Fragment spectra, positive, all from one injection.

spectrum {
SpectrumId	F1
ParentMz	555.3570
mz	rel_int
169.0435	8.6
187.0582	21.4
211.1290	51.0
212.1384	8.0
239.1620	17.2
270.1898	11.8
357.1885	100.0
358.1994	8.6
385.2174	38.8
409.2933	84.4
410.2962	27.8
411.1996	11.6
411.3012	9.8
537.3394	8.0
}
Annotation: Tentatively CCCCCCCCCC(CC(=O)O)OC(=O)CC(CCCCCCC)OC1OC(C)C(O)C(O)C1O or a related isomer (C28H52O9, [M+Na]+). RT = 5.8 min.
Assigned peaks: 537.3394: C28H50NaO8+ loss of H2O; 411.1996: C19H32NaO8+; 409.2933: C22H42NaO5+; 211.1290: C10H20NaO3+
Structure candidates for C28H52O9 [M+Na]+, most likely first: CCCCCCCCCC(CC(=O)O)OC(=O)CC(CCCCCCC)OC1OC(C)C(O)C(O)C1O: 0.41; CCCCCCCCCC(CC(=O)OC(CCCCCCC)CC(=O)O)OC1OC(C)C(O)C(O)C1O: 0.14; other: 0.45

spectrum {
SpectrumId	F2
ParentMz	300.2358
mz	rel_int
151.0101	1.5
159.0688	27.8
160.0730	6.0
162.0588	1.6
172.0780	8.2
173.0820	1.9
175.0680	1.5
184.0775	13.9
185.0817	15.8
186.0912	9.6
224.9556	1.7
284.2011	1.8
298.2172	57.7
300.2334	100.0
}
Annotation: Composition C20H30NO+; not identified further. RT = 5.0 min

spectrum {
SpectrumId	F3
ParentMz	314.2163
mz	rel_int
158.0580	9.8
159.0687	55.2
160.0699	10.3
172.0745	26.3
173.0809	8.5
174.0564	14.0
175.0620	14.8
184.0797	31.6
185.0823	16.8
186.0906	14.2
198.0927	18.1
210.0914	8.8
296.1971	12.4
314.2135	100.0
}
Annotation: Ion C20H28NO2+, likely [M+H]+ of C20H27NO2; structure open. RT = 4.6 min.
Assigned peaks: 314.2135: precursor; 198.0927: C13H12NO+; 186.0906: C12H12NO+; 174.0564: C10H8NO2+; 172.0745: C11H10NO+

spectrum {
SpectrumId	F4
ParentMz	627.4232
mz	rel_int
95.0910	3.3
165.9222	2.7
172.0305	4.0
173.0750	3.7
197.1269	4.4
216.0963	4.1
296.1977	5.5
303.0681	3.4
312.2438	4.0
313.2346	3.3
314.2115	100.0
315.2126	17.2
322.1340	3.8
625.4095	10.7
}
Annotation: Best ion formula, uncertain: C40H55N2O4+. A better scan would help confirm this. RT = 5.0 min.
Assigned peaks: 314.2115: C20H28NO2+; 197.1269: C10H17N2O2+

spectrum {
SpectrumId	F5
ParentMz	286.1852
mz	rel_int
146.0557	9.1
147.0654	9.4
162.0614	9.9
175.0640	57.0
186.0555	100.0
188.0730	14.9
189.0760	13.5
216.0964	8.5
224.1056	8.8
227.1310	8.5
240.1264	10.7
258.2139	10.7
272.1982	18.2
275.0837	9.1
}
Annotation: Probably not a sample metabolite as such: calcium adduct ion, CaC15H29NNa+. A better scan would help confirm this. RT = 6.3 min

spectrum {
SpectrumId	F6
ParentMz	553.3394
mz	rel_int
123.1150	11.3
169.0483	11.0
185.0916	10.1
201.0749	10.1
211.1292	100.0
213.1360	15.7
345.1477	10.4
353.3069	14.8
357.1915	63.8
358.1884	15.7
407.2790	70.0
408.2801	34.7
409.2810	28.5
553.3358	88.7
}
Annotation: Ion C28H50NaO9+, likely [M+Na]+ of C28H50O9; structure open. A better scan would help confirm this. RT = 5.6 min.
Assigned peaks: 553.3358: precursor; 409.2810: C20H41O8+; 353.3069: C22H41O3+; 211.1292: C10H20NaO3+; 185.0916: C11H14NaO+
Structure candidates for C28H50O9 [M+Na]+, most likely first: CCCCCCC=CCC(CC(=O)OC(CCCCCCC)CC(=O)O)OC1OC(C)C(O)C(O)C1O: 0.15; CCCCCCCC=CC(CC(=O)O)OC(=O)CC(CCCCCCC)OC1OC(C)C(O)C(O)C1O (in silico): 0.05; other: 0.80

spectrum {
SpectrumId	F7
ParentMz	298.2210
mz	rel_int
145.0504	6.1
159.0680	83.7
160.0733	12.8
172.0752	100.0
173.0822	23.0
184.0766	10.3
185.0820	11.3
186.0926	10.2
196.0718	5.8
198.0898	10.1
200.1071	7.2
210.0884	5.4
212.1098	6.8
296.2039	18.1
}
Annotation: Tentatively CCCCCCCCC=CCc1cc(=O)c2ccccc2[nH]1 or a related isomer (C20H27NO, [M+H]+). Likely class: Quinolines and derivatives. RT = 4.7 min.
Assigned peaks: 200.1071: C13H14NO+ loss of C7H14; 198.0898: C13H12NO+; 186.0926: C12H12NO+; 184.0766: C12H10NO+; 172.0752: C11H10NO+
Structure candidates for C20H27NO [M+H]+, most likely first: CCCCCCCCC=CCc1cc(=O)c2ccccc2[nH]1: 0.51; 2-[(E)-dec-1-enyl]-1-methylquinolin-4-one, CCCCCCCCC=Cc1cc(=O)c2ccccc2n1C: 0.06; 2-octyl-1-prop-1-enylquinolin-4-one, CC=Cn1c(CCCCCCCC)cc(=O)c2ccccc21: 0.04; other: 0.39

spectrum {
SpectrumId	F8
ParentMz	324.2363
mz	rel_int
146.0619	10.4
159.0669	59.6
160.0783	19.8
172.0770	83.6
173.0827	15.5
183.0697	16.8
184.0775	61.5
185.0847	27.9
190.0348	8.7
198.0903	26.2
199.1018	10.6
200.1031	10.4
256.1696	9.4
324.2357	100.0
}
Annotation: Best ion formula, uncertain: C22H30NO+. RT = 5.2 min.
Assigned peaks: 324.2357: precursor; 256.1696: C17H22NO+ loss of C5H8; 198.0903: C13H12NO+; 184.0775: C12H10NO+; 172.0770: C11H10NO+

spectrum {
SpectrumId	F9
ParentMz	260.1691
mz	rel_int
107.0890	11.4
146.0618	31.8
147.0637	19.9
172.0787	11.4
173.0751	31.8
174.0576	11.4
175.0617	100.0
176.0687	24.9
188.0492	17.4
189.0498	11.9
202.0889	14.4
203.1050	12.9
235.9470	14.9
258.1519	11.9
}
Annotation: Probably not a sample metabolite as such: calcium adduct ion, CaC15H26N+. A better scan would help confirm this. RT = 5.2 min

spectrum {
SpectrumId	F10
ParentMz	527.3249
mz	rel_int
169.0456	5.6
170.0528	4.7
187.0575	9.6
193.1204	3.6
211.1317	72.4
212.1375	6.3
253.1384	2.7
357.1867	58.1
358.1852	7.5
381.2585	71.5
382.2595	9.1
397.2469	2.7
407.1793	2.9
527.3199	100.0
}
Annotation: Likely Rha-C10-C10, CCCCCCCC(CC(=O)O)OC(=O)CC(CCCCCCC)OC1OC(C)C(O)C(O)C1O or a close isomer (C26H48O9, [M+Na]+). RT = 5.3 min.
Assigned peaks: 527.3199: precursor; 381.2585: C20H38NaO5+; 187.0575: C6H12NaO5+; 169.0456: C6H10NaO4+
Structure candidates for C26H48O9 [M+Na]+, most likely first: Rha-C10-C10, CCCCCCCC(CC(=O)O)OC(=O)CC(CCCCCCC)OC1OC(C)C(O)C(O)C1O: 0.79; other: 0.21

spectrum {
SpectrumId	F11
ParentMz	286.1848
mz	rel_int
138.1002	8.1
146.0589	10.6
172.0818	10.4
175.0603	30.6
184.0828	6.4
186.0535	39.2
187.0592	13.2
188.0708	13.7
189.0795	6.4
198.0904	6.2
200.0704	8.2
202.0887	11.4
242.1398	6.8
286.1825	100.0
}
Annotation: Probably not a sample metabolite as such: calcium adduct ion, CaC15H29NNa+. RT = 6.7 min

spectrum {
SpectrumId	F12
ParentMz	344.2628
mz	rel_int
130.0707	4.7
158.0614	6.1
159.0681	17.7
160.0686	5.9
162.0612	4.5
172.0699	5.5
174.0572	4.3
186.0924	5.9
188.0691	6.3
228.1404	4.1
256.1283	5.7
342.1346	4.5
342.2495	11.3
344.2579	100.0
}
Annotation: Best ion formula, uncertain: C22H34NO2+. A better scan would help confirm this. RT = 6.0 min

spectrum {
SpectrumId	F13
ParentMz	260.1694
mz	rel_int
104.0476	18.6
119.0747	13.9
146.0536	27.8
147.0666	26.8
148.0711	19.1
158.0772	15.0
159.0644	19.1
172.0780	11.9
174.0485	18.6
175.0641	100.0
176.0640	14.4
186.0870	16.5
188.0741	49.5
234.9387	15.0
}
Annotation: Probably not a sample metabolite as such: calcium adduct ion, CaC15H26N+. A better scan would help confirm this. RT = 5.9 min

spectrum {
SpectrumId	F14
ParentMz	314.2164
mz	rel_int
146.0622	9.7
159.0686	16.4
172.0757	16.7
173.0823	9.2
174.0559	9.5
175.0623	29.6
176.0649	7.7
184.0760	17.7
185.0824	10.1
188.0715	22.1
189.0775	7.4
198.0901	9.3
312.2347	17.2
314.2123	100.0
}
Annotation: Reads as metal adduct ion. A better scan would help confirm this. RT = 5.1 min

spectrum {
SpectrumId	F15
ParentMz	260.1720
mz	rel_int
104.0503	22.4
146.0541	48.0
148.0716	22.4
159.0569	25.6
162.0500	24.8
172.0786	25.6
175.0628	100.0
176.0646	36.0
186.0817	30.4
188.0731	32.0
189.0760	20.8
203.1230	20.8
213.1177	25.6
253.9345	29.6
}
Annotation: Probably not a sample metabolite as such: calcium adduct ion, CaC15H26N+. A better scan would help confirm this. RT = 5.8 min

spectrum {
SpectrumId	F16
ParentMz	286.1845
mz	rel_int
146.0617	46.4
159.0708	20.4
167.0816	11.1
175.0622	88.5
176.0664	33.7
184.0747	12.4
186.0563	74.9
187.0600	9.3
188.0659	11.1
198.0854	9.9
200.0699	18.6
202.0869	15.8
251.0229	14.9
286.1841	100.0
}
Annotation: Probably not a sample metabolite as such: calcium adduct ion, CaC15H29NNa+. RT = 5.9 min

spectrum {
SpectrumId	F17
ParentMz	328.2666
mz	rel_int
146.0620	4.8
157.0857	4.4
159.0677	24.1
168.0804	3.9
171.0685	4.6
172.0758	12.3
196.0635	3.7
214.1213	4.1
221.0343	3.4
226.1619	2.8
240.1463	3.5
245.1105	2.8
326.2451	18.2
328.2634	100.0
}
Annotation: Best ion formula, uncertain: C22H34NO+. A better scan would help confirm this. RT = 5.7 min

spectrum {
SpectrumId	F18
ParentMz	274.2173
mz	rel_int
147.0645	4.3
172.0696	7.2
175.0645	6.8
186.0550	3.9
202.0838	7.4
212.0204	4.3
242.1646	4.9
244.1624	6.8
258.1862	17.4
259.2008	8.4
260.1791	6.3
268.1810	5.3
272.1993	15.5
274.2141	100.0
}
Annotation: Best ion formula, uncertain: C18H28NO+. A better scan would help confirm this. RT = 6.1 min

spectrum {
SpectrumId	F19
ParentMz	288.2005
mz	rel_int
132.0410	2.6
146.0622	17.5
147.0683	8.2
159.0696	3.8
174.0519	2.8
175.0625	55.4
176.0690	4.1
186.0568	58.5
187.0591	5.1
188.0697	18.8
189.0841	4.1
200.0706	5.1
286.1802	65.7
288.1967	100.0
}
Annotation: Probably not a sample metabolite as such: calcium adduct ion, CaC17H30N+. RT = 5.0 min

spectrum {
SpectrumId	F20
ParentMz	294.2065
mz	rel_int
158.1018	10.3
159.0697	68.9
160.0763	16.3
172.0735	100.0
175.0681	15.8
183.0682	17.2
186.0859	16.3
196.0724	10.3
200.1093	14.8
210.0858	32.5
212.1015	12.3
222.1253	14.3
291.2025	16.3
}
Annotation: Best ion formula, uncertain: C15H29NNaO3+. Another ion of the same compound would help confirm this. Some main peaks are unassigned, so the spectrum may be mixed. RT = 4.8 min

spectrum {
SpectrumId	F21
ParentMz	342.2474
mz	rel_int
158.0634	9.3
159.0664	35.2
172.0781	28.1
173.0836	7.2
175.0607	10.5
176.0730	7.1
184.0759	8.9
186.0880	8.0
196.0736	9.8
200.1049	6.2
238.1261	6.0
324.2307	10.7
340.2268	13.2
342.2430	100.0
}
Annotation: Ion C22H32NO2+, likely [M+H]+ of C22H31NO2; structure open. RT = 5.3 min

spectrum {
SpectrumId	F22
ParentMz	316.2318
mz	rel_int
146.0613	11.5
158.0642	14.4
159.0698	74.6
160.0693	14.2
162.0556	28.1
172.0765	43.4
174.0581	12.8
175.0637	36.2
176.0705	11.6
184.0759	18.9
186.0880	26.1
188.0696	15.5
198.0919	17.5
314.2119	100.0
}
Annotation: Ion C20H30NO2+, likely [M+H]+ of C20H29NO2; structure open. RT = 5.1 min

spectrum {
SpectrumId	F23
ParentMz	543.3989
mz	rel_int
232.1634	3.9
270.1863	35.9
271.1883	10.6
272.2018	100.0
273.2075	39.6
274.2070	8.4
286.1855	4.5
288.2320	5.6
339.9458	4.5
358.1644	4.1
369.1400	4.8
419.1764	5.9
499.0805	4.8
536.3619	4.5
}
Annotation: Best ion formula, uncertain: C36H51N2O2+. RT = 4.6 min.
Assigned peaks: 288.2320: C19H30NO+; 272.2018: C18H26NO+; 270.1863: C18H24NO+

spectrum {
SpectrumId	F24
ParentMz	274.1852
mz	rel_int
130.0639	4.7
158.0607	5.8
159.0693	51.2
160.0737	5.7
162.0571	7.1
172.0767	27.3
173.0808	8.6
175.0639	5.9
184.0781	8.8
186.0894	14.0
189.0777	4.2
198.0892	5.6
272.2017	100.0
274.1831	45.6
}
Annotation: Probably not a sample metabolite as such: calcium adduct ion, CaC16H28N+. RT = 4.2 min

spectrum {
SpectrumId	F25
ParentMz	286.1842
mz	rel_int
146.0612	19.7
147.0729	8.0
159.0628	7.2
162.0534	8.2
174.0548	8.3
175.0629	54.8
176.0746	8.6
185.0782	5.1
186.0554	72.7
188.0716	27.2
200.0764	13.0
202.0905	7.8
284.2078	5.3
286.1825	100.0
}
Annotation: Probably not a sample metabolite as such: calcium adduct ion, CaC17H28N+. RT = 5.1 min

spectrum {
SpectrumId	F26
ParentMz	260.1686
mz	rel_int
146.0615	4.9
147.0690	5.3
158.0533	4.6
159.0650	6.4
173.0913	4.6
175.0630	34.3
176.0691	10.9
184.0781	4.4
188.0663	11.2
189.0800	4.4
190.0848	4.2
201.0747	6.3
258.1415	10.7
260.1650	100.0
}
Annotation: Probably not a sample metabolite as such: calcium adduct ion, CaC15H26N+. A better scan would help confirm this. RT = 6.7 min

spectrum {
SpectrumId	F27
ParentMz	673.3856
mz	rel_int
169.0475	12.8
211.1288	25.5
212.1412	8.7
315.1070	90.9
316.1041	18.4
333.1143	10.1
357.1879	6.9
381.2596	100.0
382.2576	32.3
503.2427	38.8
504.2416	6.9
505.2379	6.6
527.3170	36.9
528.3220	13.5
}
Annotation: Tentatively Rha-Rha-C10-C10, CCCCCCCC(CC(=O)O)OC(=O)CC(CCCCCCC)OC1OC(C)C(O)C(O)C1OC1OC(C)C(O)C(O)C1O or a related isomer (C32H58O13, [M+Na]+). RT = 4.9 min.
Assigned peaks: 527.3170: C26H48NaO9+; 211.1288: C10H20NaO3+
Structure candidates for C32H58O13 [M+Na]+, most likely first: Rha-Rha-C10-C10, CCCCCCCC(CC(=O)O)OC(=O)CC(CCCCCCC)OC1OC(C)C(O)C(O)C1OC1OC(C)C(O)C(O)C1O: 0.63; CCCCCCCC(CC(=O)O)OC(=O)CC(CCCCCCC)OC1OC(C)C(O)C(OC2OC(C)C(O)C(O)C2O)C1O: 0.06; CCCCCCCC(CC(=O)O)OC(=O)CC(CCCCCCC)OC1(OC2OC(C)C(O)C(O)C2O)COC(C)C(O)C1O: 0.05; CCCCCC(C)C(CC(=O)O)OC(=O)CC(OC1OC(C)C(O)C(O)C1OC1OC(C)C(O)C(O)C1O)C(C)CCCCC: 0.04; other: 0.22

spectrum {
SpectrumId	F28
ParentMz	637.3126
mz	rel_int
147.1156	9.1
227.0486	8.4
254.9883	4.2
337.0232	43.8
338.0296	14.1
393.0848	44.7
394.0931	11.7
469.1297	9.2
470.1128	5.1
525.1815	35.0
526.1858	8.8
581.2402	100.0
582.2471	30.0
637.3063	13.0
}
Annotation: Best ion formula, uncertain: C33H51O8P2+. A better scan would help confirm this. RT = 6.2 min.
Assigned peaks: 637.3063: precursor; 581.2402: C29H43O8P2+ loss of C4H8; 525.1815: C25H35O8P2+; 393.0848: C15H23O8P2+; 147.1156: C11H15+
Structure candidates for C33H50O8P2 [M+H]+, most likely first: CC(C)(C)c1ccc(OP2(=O)OCC3(CO2)COP(=O)(Oc2ccc(C(C)(C)C)cc2C(C)(C)C)OC3)c(C(C)(C)C)c1: 0.30; other: 0.70

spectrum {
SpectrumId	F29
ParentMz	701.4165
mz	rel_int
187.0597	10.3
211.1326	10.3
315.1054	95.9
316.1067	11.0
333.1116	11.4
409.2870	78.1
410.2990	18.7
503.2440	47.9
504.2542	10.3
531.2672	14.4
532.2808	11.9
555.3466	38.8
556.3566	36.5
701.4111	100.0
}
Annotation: Tentatively CCCCCCCCCC(CC(=O)O)OC(=O)CC(CCCCCCC)OC1OC(C)C(O)C(O)C1OC1OC(C)C(O)C(O)C1O or a related isomer (C34H62O13, [M+Na]+). RT = 5.4 min.
Assigned peaks: 701.4111: precursor; 555.3466: C28H52NaO9+
Structure candidates for C34H62O13 [M+Na]+, most likely first: CCCCCCCCCC(CC(=O)O)OC(=O)CC(CCCCCCC)OC1OC(C)C(O)C(O)C1OC1OC(C)C(O)C(O)C1O: 0.38; other: 0.62

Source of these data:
Sample origin: Pseudomonas aeruginosa
MS platform: microTOF LC
Sample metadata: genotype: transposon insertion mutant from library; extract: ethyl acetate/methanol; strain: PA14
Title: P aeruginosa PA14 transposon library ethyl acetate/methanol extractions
